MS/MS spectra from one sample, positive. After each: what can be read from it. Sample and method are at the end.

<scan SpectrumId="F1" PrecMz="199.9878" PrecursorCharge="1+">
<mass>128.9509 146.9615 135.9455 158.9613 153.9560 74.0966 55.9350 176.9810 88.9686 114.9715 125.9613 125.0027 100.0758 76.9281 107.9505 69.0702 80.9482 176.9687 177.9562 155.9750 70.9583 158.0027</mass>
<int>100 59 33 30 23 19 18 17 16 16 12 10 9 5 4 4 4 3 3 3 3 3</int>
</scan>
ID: Likely inorganic or metal-containing ion. Eluted at 65 s.

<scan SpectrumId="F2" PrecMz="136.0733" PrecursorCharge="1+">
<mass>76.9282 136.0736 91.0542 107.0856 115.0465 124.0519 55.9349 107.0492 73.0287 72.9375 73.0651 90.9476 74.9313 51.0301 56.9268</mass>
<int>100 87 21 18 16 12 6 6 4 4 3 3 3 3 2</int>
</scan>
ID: Composition C6H11NNaO+; not identified further. This ion alone may not settle the call. Eluted at 64 s.

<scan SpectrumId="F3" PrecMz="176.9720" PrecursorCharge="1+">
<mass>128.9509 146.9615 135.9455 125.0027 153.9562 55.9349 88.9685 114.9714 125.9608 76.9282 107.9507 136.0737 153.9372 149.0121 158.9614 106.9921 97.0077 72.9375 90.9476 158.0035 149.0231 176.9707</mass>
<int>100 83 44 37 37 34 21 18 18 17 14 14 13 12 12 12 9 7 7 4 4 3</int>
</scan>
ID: Likely inorganic or metal-containing ion. Eluted at 65 s.

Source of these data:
Instrument: Q Exactive
Run type: blank
Method: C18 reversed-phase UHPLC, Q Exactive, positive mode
Dataset: EMP 500 Metabolomics
Tags: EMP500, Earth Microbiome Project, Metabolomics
